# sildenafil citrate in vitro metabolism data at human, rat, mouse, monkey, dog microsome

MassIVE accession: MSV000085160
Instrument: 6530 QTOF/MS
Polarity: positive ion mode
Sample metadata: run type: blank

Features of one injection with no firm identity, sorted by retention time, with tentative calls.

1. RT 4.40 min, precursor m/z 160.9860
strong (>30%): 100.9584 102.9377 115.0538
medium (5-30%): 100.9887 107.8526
Reads as inorganic or metal-containing ion.

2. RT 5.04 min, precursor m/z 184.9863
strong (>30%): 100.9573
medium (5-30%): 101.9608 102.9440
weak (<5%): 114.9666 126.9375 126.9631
Reads as inorganic or metal-containing ion.

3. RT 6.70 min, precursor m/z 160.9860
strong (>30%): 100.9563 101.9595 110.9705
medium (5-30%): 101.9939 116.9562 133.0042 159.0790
Reads as inorganic or metal-containing ion.

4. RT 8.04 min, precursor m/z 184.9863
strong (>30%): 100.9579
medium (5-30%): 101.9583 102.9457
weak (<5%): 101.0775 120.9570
Reads as inorganic or metal-containing ion.

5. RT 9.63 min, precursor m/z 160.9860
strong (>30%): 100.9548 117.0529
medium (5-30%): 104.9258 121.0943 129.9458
Reads as inorganic or metal-containing ion.

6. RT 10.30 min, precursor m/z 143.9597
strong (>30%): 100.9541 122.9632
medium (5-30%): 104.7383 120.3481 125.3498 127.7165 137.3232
Reads as inorganic or metal-containing ion. This scan alone may not settle the call.

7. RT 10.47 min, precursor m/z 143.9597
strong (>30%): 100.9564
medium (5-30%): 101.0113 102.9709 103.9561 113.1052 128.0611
Reads as inorganic or metal-containing ion.

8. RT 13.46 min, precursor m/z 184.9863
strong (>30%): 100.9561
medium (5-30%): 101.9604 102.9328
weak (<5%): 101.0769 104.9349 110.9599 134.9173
Reads as inorganic or metal-containing ion.

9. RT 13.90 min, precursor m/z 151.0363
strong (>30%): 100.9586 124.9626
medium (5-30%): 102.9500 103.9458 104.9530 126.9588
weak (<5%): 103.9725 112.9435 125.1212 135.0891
Reads as inorganic or metal-containing ion.

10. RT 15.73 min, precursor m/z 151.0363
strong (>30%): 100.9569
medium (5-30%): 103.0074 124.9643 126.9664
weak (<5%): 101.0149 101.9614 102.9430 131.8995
Reads as inorganic or metal-containing ion.

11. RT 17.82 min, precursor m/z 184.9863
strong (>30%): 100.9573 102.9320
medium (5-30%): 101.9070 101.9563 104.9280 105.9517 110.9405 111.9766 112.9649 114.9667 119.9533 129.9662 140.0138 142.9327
Reads as inorganic or metal-containing ion.

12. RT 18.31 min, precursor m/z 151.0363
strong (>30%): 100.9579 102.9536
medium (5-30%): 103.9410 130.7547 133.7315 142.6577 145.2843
Reads as inorganic or metal-containing ion. This scan alone may not settle the call.

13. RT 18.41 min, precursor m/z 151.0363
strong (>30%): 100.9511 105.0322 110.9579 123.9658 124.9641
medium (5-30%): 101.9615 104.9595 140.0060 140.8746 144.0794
Reads as inorganic or metal-containing ion. This scan alone may not settle the call.

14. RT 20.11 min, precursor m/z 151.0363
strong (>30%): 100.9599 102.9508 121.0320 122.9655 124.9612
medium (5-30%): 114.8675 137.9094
Reads as inorganic or metal-containing ion. This scan alone may not settle the call.

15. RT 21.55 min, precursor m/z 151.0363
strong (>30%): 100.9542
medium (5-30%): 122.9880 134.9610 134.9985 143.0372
Reads as inorganic or metal-containing ion. This scan alone may not settle the call.

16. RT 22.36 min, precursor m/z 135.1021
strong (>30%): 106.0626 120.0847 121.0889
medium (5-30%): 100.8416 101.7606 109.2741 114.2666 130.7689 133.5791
Likely formula C6H14O3 ([M+H]+, ion C6H15O3+). Some main peaks are unassigned, so the spectrum may be mixed.

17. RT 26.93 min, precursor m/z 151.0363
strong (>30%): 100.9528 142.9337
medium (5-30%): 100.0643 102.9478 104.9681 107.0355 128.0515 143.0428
Reads as inorganic or metal-containing ion. This scan alone may not settle the call.

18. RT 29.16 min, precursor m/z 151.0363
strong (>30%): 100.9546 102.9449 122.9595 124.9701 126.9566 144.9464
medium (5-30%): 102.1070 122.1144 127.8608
Reads as inorganic or metal-containing ion. This scan alone may not settle the call.

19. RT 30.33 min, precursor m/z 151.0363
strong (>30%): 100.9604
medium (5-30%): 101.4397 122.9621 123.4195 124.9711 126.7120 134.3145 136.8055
Reads as inorganic or metal-containing ion. This scan alone may not settle the call.

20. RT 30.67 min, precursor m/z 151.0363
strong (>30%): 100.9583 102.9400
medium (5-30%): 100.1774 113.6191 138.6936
Reads as inorganic or metal-containing ion. This scan alone may not settle the call.

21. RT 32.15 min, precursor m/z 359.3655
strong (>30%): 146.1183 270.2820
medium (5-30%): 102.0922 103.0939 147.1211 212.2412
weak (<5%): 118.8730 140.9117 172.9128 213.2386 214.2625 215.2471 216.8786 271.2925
No confident formula. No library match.

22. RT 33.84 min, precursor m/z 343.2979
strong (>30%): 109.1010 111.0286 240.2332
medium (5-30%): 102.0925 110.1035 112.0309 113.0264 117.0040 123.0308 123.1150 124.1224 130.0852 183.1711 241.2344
Composition C19H39N2O3+; not identified further. This scan alone may not settle the call.
Peak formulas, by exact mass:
102.0925 C5H12NO+
109.1010 C8H13+
240.2332 C15H30NO+

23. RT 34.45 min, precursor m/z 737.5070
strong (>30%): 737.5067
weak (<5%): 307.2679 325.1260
Tentative composition C36H74NaO13+. Another ion of the same compound would help confirm this.

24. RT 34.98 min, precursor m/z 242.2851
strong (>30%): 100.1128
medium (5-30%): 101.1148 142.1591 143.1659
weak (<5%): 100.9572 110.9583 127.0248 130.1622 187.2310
Candidate ion formulas, none certain: C16H36N+ 0.19. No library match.

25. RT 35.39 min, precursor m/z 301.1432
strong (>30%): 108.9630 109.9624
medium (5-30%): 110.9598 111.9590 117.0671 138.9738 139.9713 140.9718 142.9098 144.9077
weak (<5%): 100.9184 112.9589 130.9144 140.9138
Composition C16H22NaO4+; not identified further. Another ion of the same compound would help confirm this. Some main peaks are unassigned, so the spectrum may be mixed.

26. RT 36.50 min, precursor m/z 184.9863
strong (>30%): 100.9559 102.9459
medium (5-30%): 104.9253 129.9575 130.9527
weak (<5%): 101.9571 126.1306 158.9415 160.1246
Reads as inorganic or metal-containing ion.

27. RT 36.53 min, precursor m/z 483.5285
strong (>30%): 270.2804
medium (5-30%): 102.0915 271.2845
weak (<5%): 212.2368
Candidate ion formulas, none certain: C31H67N2O+ 0.18. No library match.

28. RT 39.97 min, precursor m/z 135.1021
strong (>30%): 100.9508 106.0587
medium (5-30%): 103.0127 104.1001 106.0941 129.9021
Tentative composition C6H15O3+. Some main peaks are unassigned, so the spectrum may be mixed.

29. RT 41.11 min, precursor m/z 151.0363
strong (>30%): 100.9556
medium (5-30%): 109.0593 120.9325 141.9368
Reads as inorganic or metal-containing ion. This scan alone may not settle the call.

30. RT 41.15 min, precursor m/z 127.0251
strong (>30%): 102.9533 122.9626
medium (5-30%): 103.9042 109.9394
Reads as inorganic or metal-containing ion.
